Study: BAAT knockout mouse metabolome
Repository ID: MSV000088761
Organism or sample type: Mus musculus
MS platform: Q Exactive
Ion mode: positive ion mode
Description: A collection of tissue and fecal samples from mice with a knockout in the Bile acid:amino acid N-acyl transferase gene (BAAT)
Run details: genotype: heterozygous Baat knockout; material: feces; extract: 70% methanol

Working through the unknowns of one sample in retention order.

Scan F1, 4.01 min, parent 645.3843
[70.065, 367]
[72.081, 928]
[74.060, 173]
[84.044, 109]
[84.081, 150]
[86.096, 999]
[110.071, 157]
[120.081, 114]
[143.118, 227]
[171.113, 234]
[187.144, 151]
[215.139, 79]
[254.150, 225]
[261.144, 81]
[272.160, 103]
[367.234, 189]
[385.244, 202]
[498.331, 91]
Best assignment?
C29H53N6O10+; most likely C29H52N6O10 as [M+H]+. No structure assigned. Estimated probability 0.77.
Assigned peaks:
  70.065 C4H8N+
  72.081 C4H10N+
  74.060 C3H8NO+
  84.044 C4H6NO+
  84.081 C5H10N+
  86.096 C5H12N+
  110.071 C5H8N3+
  120.081 C8H10N+
  143.118 C7H15N2O+
  171.113 C8H15N2O2+
  187.144 C9H19N2O2+
  215.139 C10H19N2O3+
  254.150 C12H20N3O3+
  261.144 C11H21N2O5+
  272.160 C12H22N3O4+

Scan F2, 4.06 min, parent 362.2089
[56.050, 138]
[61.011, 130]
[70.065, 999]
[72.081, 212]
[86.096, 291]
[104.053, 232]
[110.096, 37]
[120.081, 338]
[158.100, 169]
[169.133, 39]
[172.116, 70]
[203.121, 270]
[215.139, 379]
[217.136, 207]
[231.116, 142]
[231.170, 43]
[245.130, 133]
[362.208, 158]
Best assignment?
C19H28N3O4+; most likely C19H27N3O4 as [M+H]+. No structure assigned. Estimated probability 0.77.
Possible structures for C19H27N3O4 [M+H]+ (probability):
  Pro-Phe-Val, CC(C)C(NC(=O)C(Cc1ccccc1)NC(=O)C1CCCN1)C(=O)O: 9%
  Phe-Pro-Val, CC(C)C(NC(=O)C1CCCN1C(=O)C(N)Cc1ccccc1)C(=O)O: 3%
  none of these: 88%
Assigned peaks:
  56.050 C3H6N+
  70.065 C4H8N+
  72.081 C4H10N+
  86.096 C5H12N+
  120.081 C8H10N+
  215.139 C10H19N2O3+
  231.116 C18H15+
  231.170 C11H23N2O3+
  362.208 C19H28N3O4+ (precursor)

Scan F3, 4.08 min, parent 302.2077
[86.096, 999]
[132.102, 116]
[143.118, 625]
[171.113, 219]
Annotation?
[M+H]+ of C14H27N3O4; a weak lead is Gly-Leu-Ile, CCC(C)C(NC(=O)C(CC(C)C)NC(=O)CN)C(=O)O or something close to it. Estimated probability 0.50.
Possible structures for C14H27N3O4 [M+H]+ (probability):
  Gly-Ile-Ile, CCC(C)C(NC(=O)C(NC(=O)CN)C(C)CC)C(=O)O: 17%
  Gly-Leu-Ile, CCC(C)C(NC(=O)C(CC(C)C)NC(=O)CN)C(=O)O: 5%
  Gly-Ile-Leu, CCC(C)C(NC(=O)CN)C(=O)NC(CC(C)C)C(=O)O: 4%
  none of these: 74%
Assigned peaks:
  86.096 C5H12N+
  132.102 C6H14NO2+
  143.118 C7H15N2O+
  171.113 C8H15N2O2+

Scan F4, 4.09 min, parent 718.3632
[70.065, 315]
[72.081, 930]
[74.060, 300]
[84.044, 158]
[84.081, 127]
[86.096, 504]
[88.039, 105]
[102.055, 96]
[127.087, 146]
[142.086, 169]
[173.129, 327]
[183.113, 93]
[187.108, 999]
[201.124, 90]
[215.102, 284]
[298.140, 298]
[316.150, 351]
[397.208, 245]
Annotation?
Low-mass fragments fit 173.129 C8H17N2O2+, 142.086 C7H12NO2+, 127.087 C6H11N2O+, 102.055 C4H8NO2+, 88.039 C3H6NO2+, 86.096 C5H12N+, 84.081 C5H10N+, 84.044 C4H6NO+, 74.060 C3H8NO+, 72.081 C4H10N+, 70.065 C4H8N+. No confident formula. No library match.

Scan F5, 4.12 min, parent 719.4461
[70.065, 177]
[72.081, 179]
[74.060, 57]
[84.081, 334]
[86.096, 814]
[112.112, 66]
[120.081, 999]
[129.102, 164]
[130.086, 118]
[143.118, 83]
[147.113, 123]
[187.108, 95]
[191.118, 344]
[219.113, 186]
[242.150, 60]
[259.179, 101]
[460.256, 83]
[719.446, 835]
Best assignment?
C35H59N8O8+; most likely C35H58N8O8 as [M+H]+. No structure assigned. Estimated probability 0.82.
Assigned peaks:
  70.065 C4H8N+
  72.081 C4H10N+
  74.060 C3H8NO+
  84.081 C5H10N+
  86.096 C5H12N+
  112.112 C7H14N+
  120.081 C8H10N+
  129.102 C6H13N2O+
  130.086 C6H12NO2+
  143.118 C7H15N2O+
  147.113 C6H15N2O2+
  187.108 C8H15N2O3+
  191.118 C11H15N2O+
  219.113 C12H15N2O2+
  242.150 C11H20N3O3+
  460.256 C23H34N5O5+
  719.446 C35H59N8O8+ (precursor)

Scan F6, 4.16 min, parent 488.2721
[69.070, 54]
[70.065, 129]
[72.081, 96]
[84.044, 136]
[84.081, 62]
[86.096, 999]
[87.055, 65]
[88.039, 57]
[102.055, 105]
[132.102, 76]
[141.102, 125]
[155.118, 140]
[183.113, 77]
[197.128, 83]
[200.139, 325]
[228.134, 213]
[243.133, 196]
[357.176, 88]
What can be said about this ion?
C21H38N5O8+; most likely C21H37N5O8 as [M+H]+. No structure assigned. Estimated probability 0.72.
Assigned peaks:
  69.070 C5H9+
  70.065 C4H8N+
  72.081 C4H10N+
  84.044 C4H6NO+
  84.081 C5H10N+
  86.096 C5H12N+
  87.055 C3H7N2O+
  88.039 C3H6NO2+
  102.055 C4H8NO2+
  132.102 C6H14NO2+
  141.102 C7H13N2O+
  155.118 C8H15N2O+
  183.113 C9H15N2O2+
  197.128 C10H17N2O2+
  200.139 C9H18N3O2+
  228.134 C10H18N3O3+
  243.133 C11H19N2O4+
  357.176 C15H25N4O6+

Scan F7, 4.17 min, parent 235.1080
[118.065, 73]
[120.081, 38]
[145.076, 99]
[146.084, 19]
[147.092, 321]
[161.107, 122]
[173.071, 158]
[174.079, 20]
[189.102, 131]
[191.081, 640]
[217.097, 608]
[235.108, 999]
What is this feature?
[M+H]+ of C12H14N2O3; best candidate, uncertain: 4-(2-hydroxyethyl)-6,7-dimethyl-1H-quinoxaline-2,3-dione, Cc1cc2[nH]c(=O)c(=O)n(CCO)c2cc1C. Estimated probability 0.59.
Possible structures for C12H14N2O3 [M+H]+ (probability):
  4-(2-hydroxyethyl)-6,7-dimethyl-1H-quinoxaline-2,3-dione, Cc1cc2[nH]c(=O)c(=O)n(CCO)c2cc1C: 59%
  none of these: 41%
Assigned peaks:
  118.065 C8H8N+
  120.081 C8H10N+
  145.076 C9H9N2+ loss of C3H6O3
  147.092 C9H11N2+ loss of C3H4O3
  161.107 C10H13N2+ loss of C2H2O3
  173.071 C10H9N2O+ loss of C2H6O2
  189.102 C11H13N2O+ loss of CH2O2
  191.081 C10H11N2O2+ loss of C2H4O
  217.097 C12H13N2O2+ loss of H2O
  235.108 C12H15N2O3+ (precursor)

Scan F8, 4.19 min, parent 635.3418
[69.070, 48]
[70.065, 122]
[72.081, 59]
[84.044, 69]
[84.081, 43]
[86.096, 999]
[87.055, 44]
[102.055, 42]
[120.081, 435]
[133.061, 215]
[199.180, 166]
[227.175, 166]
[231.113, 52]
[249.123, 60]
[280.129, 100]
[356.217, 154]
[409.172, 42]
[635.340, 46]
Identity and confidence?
C30H47N6O9+; most likely C30H46N6O9 as [M+H]+. No structure assigned. This scan alone may not settle the call. Estimated probability 0.77.
Assigned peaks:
  69.070 C5H9+
  70.065 C4H8N+
  72.081 C4H10N+
  84.044 C4H6NO+
  84.081 C5H10N+
  86.096 C5H12N+
  87.055 C3H7N2O+
  102.055 C4H8NO2+
  120.081 C8H10N+
  133.061 C4H9N2O3+
  199.180 C11H23N2O+
  227.175 C12H23N2O2+
  231.113 C13H15N2O2+
  249.123 C13H17N2O3+
  280.129 C13H18N3O4+
  356.217 C17H30N3O5+
  409.172 C18H25N4O7+
  635.340 C30H47N6O9+ (precursor)
